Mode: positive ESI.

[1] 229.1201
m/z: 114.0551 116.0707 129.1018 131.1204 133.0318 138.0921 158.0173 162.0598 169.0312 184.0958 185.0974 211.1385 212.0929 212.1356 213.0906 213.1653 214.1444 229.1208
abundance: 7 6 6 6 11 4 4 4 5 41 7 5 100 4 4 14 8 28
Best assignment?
C10H17N2O4+; most likely C10H16N2O4 as [M+H]+. No structure assigned. A better scan would help confirm this. Observed at 1.8 min.
Ranked candidates for C10H16N2O4 [M+H]+: NC(=O)CCCC(=O)N1CCCC1C(=O)O (in silico), p=0.20; CC(CC(N)=O)C(=O)N1CCCC1C(=O)O, p=0.04; something else, p=0.76
Peak assignments: 229.1208 C10H17N2O4+ (precursor); 212.0929 C10H14NO4+; 184.0958 C9H14NO3+; 138.0921 C8H12NO+; 129.1018 C6H13N2O+; 116.0707 C5H10NO2+; 114.0551 C5H8NO2+

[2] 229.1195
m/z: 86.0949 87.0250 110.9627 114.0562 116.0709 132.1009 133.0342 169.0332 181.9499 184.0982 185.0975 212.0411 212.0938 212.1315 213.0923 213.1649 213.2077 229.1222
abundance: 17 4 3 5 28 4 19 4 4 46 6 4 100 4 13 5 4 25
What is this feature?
C10H17N2O4+; most likely C10H16N2O4 as [M+H]+. No structure assigned. Class: Carboxylic acids and derivatives. A better scan would help confirm this. Observed at 1.8 min.
Ranked candidates for C10H16N2O4 [M+H]+: NC(=O)CCCC(=O)N1CCCC1C(=O)O (in silico), p=0.18; something else, p=0.82
Peak assignments: 212.0938 C10H14NO4+; 184.0982 C9H14NO3+; 116.0709 C5H10NO2+; 114.0562 C5H8NO2+

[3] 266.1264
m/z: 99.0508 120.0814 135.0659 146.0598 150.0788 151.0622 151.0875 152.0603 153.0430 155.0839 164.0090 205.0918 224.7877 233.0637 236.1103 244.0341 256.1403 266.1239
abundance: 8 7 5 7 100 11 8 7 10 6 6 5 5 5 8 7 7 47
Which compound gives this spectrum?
C11H16N5O3+; most likely C11H15N5O3 as [M+H]+. No structure assigned. A better scan would help confirm this. Observed at 1.8 min.
Ranked candidates for C11H15N5O3 [M+H]+: N6-Methyl-deoxyadenosine, CNc1ncnc2c1ncn2C1CC(O)C(CO)O1, p=0.22; 2-(hydroxymethyl)-5-(6-imino-1-methylpurin-9-yl)oxolan-3-ol, Cn1cnc2c(ncn2C2CC(O)C(CO)O2)c1=N, p=0.07; 2-(hydroxymethyl)-5-(6-imino-3-methylpurin-9-yl)oxolan-3-ol, Cn1cnc(=N)c2ncn(C3CC(O)C(CO)O3)c21, p=0.06; something else, p=0.65
Peak assignments: 266.1239 C11H16N5O3+ (precursor); 151.0875 C8H11N2O+; 151.0622 C6H7N4O+; 150.0788 C6H8N5+; 146.0598 C9H8NO+; 135.0659 C6H7N4+; 120.0814 C8H10N+

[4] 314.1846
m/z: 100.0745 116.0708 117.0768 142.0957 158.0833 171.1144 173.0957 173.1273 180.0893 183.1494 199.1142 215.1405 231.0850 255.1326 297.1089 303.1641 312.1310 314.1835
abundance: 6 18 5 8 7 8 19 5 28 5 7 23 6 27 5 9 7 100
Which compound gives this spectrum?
By mass alone: 116.0708 C5H10NO2+. No formula scored well. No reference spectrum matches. Observed at 1.8 min.

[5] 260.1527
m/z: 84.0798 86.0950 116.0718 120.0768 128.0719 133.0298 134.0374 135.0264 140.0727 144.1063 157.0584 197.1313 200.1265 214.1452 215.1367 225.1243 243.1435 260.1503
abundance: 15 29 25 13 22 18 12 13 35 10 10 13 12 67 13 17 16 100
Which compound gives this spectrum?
By mass alone: 116.0718 C5H10NO2+, 84.0798 C5H10N+. Often a marker: 84.0798 (lysine or pipecolate immonium); isomers are possible. No formula scored well. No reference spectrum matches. Observed at 1.8 min.

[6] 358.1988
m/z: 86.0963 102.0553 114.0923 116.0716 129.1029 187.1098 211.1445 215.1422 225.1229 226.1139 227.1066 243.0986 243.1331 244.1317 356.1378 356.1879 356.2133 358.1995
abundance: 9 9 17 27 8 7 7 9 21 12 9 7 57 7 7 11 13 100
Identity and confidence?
Best ion formula, uncertain: C16H28N3O6+. A better scan would help confirm this. Observed at 1.8 min.
Peak assignments: 358.1995 C16H28N3O6+ (precursor); 243.1331 C11H19N2O4+; 243.0986 C10H15N2O5+; 227.1066 C15H15O2+; 225.1229 C11H17N2O3+; 211.1445 C11H19N2O2+; 187.1098 C8H15N2O3+; 129.1029 C6H13N2O+; 116.0716 C5H10NO2+; 114.0923 C6H12NO+; 102.0553 C4H8NO2+; 86.0963 C5H12N+

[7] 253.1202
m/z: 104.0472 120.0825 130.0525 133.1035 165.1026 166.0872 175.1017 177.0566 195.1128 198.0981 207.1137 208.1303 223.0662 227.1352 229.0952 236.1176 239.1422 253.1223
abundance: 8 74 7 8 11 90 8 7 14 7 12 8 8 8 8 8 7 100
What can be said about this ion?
Precursor loses CH2O2 to 207.1137. Ranked ion formulas (unconfirmed): C12H17N2O4+ (57% of fragment height). The first would be C12H16N2O4 as [M+H]+. Under C12H17N2O4+: fragment formulas: 207.1137 C11H15N2O2+, 195.1128 C10H15N2O2+, 177.0566 C10H9O3+, 166.0872 C9H12NO2+, 165.1026 C9H13N2O+, 120.0825 C8H10N+. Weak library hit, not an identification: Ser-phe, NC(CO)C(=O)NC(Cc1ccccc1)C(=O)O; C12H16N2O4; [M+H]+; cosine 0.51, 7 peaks. Observed at 1.9 min.

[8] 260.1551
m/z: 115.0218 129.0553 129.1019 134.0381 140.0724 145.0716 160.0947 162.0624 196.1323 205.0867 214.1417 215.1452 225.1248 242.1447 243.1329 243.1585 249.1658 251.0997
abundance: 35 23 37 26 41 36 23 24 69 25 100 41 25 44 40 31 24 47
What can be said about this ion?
Precursor loses H2O to 242.1447. No formula scored well. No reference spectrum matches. Observed at 1.9 min.

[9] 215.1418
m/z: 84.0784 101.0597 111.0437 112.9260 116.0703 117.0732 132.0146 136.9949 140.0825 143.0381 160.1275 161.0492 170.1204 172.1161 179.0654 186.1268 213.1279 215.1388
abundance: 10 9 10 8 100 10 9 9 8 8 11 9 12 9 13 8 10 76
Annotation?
Best ion formula, uncertain: C10H19N2O3+. A better scan would help confirm this. Observed at 1.9 min.
Peak assignments: 215.1388 C10H19N2O3+ (precursor); 116.0703 C5H10NO2+; 111.0437 C6H7O2+; 101.0597 C5H9O2+

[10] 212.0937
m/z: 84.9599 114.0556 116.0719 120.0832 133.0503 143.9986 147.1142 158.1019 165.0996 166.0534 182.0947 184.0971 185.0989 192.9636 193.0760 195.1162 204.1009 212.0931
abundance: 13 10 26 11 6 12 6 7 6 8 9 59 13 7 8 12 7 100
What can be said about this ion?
Best ion formula, uncertain: C10H14NO4+. Another ion of the same compound would help confirm this. Observed at 1.9 min.

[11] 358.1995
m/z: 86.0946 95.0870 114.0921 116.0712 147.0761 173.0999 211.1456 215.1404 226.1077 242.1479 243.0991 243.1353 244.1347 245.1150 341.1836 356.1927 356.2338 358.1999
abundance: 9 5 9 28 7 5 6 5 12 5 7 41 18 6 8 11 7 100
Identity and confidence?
Best ion formula, uncertain: C16H28N3O6+. A better scan would help confirm this. Observed at 1.9 min.
Peak assignments: 358.1999 C16H28N3O6+ (precursor); 245.1150 C10H17N2O5+; 244.1347 C15H18NO2+; 243.1353 C11H19N2O4+; 243.0991 C10H15N2O5+; 226.1077 C11H16NO4+; 215.1404 C10H19N2O3+; 211.1456 C11H19N2O2+; 147.0761 C5H11N2O3+; 116.0712 C5H10NO2+; 114.0921 C6H12NO+; 95.0870 C7H11+

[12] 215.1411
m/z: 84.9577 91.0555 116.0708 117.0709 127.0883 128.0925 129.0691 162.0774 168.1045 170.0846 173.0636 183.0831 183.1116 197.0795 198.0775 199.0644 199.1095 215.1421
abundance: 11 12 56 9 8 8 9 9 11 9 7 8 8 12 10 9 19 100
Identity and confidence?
Best ion formula, uncertain: C10H19N2O3+. A better scan would help confirm this. Observed at 1.9 min.

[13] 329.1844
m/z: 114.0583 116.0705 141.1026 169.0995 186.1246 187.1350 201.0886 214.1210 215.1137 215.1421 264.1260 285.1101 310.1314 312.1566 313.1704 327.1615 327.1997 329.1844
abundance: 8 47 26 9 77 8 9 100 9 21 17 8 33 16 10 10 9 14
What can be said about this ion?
C14H25N4O5+; most likely C14H24N4O5 as [M+H]+. No structure assigned. A better scan would help confirm this. Observed at 1.9 min.
Ranked candidates for C14H24N4O5 [M+H]+: Asn-Val-Pro, CC(C)C(NC(=O)C(N)CC(N)=O)C(=O)N1CCCC1C(=O)O, p=0.12; something else, p=0.88
Peak assignments: 329.1844 C14H25N4O5+ (precursor); 312.1566 C14H22N3O5+; 215.1137 C8H15N4O3+; 201.0886 C8H13N2O4+; 187.1350 C10H19O3+; 186.1246 C8H16N3O2+; 141.1026 C7H13N2O+; 116.0705 C5H10NO2+

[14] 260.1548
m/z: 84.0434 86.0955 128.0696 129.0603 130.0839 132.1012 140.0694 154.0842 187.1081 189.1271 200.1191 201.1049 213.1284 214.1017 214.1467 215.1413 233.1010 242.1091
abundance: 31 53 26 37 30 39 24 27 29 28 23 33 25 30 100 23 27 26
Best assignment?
By mass alone: 86.0955 C5H12N+. Often a marker: 86.0955 (leucine or isoleucine immonium); isomers are possible. No formula scored well. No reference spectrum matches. Observed at 1.9 min.

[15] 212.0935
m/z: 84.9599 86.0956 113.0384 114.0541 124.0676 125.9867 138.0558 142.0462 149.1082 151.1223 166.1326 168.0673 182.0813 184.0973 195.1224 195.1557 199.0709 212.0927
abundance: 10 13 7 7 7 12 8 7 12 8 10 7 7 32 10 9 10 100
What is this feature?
By mass alone: 86.0956 C5H12N+. Often a marker: 86.0956 (leucine or isoleucine immonium); isomers are possible. No formula scored well. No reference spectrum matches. Observed at 1.9 min.

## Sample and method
Source: Mus musculus
Acquired on: maXis
Treatment: high-fat diet
Health: NASH, obese, no IgM
Strain: C57Bl/6
Antibiotics: none
Extract: ethanol-water (9:1)
Time: 11 months
Material: feces
Method: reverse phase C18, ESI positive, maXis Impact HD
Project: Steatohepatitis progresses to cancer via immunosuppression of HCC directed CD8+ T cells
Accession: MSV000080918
